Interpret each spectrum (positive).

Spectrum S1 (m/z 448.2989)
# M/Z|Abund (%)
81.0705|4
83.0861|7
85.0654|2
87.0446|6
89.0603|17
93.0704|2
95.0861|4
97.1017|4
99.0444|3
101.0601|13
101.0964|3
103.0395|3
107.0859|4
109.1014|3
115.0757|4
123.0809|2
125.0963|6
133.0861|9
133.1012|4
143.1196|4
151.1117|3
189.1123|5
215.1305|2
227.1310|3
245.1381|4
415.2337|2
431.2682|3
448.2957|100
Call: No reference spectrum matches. No formula scored well. Low-mass fragments fit 123.0809 C8H11O+, 109.1014 C8H13+, 107.0859 C8H11+, 103.0395 C4H7O3+, 101.0601 C5H9O2+, 97.1017 C7H13+, 95.0861 C7H11+, 93.0704 C7H9+, 89.0603 C4H9O2+, 87.0446 C4H7O2+, 85.0654 C5H9O+, 83.0861 C6H11+, 81.0705 C6H9+. Elutes at 3.7 min.

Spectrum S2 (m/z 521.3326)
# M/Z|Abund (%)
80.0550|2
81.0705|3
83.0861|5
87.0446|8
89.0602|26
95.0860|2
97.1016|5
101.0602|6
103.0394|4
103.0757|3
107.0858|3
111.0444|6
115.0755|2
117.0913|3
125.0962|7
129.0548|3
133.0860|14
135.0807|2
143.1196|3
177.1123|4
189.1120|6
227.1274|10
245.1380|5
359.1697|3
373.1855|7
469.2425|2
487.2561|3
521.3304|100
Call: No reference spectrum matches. Tentative formulas, best first: C26H49O10+ (score 0.68, explains 87%). If right, neutral C26H48O10, [M+H]+. Assuming C26H49O10+: fragments: 245.1380 C12H21O5+, 227.1274 C12H19O4+, 189.1120 C9H17O4+, 135.0807 C9H11O+, 129.0548 C6H9O3+, 125.0962 C8H13O+, 117.0913 C6H13O2+, 115.0755 C6H11O2+, 111.0444 C6H7O2+, 107.0858 C8H11+, 103.0757 C5H11O2+, 103.0394 C4H7O3+, 101.0602 C5H9O2+, 97.1016 C7H13+, 95.0860 C7H11+, 89.0602 C4H9O2+, 87.0446 C4H7O2+, 83.0861 C6H11+, 81.0705 C6H9+. Elutes at 3.8 min.

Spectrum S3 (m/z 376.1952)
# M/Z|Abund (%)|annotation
81.0704|9|C6H9+
83.0497|8|C5H7O+
83.0861|40|C6H11+
86.0606|15|C4H8NO+
87.0447|8|C4H7O2+
89.0602|13|C4H9O2+
93.0703|7|C7H9+
95.0496|7|C6H7O+
95.0860|9|C7H11+
99.0445|9|C5H7O2+
101.0601|20|C5H9O2+
101.0965|13|C6H13O+
107.0860|9|C8H11+
109.1016|9|C8H13+
111.0443|21|C6H7O2+
125.0961|8|C8H13O+
129.0547|22|C6H9O3+
130.0500|100|C5H8NO3+
131.0535|7|
135.0804|13|C9H11O+
143.1178|12|
147.0651|16|C6H11O4+
183.1377|7|C11H19O2+
209.1169|12|C12H17O3+
211.1326|10|C12H19O3+
229.1467|10|C15H19NO+•
230.1427|9|
242.2126|7|C14H28NO2+
Call: Best ion formula, uncertain: C17H30NO8+. Estimated probability 0.65. Elutes at 3.5 min.

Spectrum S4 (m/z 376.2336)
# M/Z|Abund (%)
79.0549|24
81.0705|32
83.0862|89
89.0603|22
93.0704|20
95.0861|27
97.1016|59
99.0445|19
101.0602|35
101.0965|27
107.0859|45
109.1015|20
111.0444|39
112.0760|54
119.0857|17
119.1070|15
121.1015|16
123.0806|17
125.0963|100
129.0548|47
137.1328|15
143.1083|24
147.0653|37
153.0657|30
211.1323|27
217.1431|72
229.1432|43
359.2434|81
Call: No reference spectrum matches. No formula scored well. Low-mass fragments fit 137.1328 C10H17+, 121.1015 C9H13+, 119.1070 C6H15O2+, 119.0857 C9H11+, 109.1015 C8H13+, 107.0859 C8H11+, 101.0965 C6H13O+, 101.0602 C5H9O2+, 99.0445 C5H7O2+, 97.1016 C7H13+, 95.0861 C7H11+, 93.0704 C7H9+, 89.0603 C4H9O2+, 83.0862 C6H11+, 81.0705 C6H9+, 79.0549 C6H7+. Elutes at 3.7 min.

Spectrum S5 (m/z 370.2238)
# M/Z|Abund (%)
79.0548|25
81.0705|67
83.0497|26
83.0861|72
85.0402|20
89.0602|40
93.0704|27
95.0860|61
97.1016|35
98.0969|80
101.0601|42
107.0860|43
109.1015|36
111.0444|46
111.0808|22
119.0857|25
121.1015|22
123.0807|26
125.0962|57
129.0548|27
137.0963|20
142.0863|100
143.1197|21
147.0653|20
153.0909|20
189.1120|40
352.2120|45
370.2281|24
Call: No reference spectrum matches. Tentative formulas, best first: C19H32NO6+ (score 0.75, explains 100%). Assuming C19H32NO6+: main product ions: 352.2120 C19H30NO5+, 189.1120 C9H17O4+, 153.0909 C9H13O2+, 147.0653 C6H11O4+, 142.0863 C7H12NO2+, 137.0963 C9H13O+, 129.0548 C6H9O3+, 125.0962 C8H13O+, 123.0807 C8H11O+, 121.1015 C9H13+, 119.0857 C9H11+, 111.0808 C7H11O+, 111.0444 C6H7O2+, 109.1015 C8H13+, 107.0860 C8H11+, 101.0601 C5H9O2+, 98.0969 C6H12N+, 97.1016 C7H13+, 95.0860 C7H11+, 93.0704 C7H9+, 89.0602 C4H9O2+, 83.0861 C6H11+, 83.0497 C5H7O+, 81.0705 C6H9+, 79.0548 C6H7+. Elutes at 3.9 min.

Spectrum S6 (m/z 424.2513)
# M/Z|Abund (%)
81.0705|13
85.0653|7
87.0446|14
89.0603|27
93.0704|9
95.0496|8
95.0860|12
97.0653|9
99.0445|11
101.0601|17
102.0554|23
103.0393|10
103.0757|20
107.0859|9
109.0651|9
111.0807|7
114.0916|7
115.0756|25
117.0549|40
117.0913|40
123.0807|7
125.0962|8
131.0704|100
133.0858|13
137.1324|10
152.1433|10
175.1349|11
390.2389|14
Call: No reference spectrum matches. No formula scored well. Low-mass fragments fit 152.1433 C10H18N+, 137.1324 C10H17+, 117.0549 C5H9O3+, 107.0859 C8H11+, 103.0393 C4H7O3+, 102.0554 C4H8NO2+, 99.0445 C5H7O2+, 97.0653 C6H9O+, 95.0860 C7H11+, 95.0496 C6H7O+, 93.0704 C7H9+, 89.0603 C4H9O2+, 87.0446 C4H7O2+, 85.0653 C5H9O+, 81.0705 C6H9+. Elutes at 3.5 min.

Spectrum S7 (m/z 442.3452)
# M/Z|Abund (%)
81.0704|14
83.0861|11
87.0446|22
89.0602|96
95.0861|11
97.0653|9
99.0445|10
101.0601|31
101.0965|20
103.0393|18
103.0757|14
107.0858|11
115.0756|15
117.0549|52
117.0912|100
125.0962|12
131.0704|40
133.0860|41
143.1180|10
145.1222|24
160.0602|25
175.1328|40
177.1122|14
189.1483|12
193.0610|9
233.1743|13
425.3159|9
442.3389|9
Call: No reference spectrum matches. No formula scored well. Low-mass fragments fit 117.0549 C5H9O3+, 107.0858 C8H11+, 103.0393 C4H7O3+, 101.0965 C6H13O+, 101.0601 C5H9O2+, 99.0445 C5H7O2+, 97.0653 C6H9O+, 95.0861 C7H11+, 89.0602 C4H9O2+, 87.0446 C4H7O2+, 83.0861 C6H11+, 81.0704 C6H9+. Elutes at 3.5 min.

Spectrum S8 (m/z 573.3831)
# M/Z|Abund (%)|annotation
80.0550|5|
81.0705|4|
83.0861|6|C6H11+
87.0446|21|C4H7O2+
89.0602|100|C4H9O2+
90.0635|4|
97.0653|3|
101.0601|7|C5H9O2+
101.0965|11|C6H13O+
102.0681|5|
103.0394|12|C4H7O3+
103.0758|7|C5H11O2+
115.0756|11|C6H11O2+
117.0548|4|
117.0913|16|C6H13O2+
125.0963|4|
131.0704|7|C6H11O3+
133.0860|46|
143.1181|5|
145.1224|11|C8H17O2+
147.1018|4|
160.0603|5|
173.1173|4|
175.1330|4|C9H19O3+
177.1122|12|
189.1485|5|C10H21O3+
191.1275|4|C9H19O4+
371.2401|5|
Call: Best ion formula, uncertain: C27H57O12+. Another ion of the same compound would help confirm this. Estimated probability 0.78. Elutes at 3.7 min.

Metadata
Listed for the study as a whole: Homo sapiens, environmental samples
Instrument: Orbitrap (Q-Exactive)
Preparation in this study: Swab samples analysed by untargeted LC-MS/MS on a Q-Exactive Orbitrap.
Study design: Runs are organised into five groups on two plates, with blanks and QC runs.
Sample: material: swab
Repository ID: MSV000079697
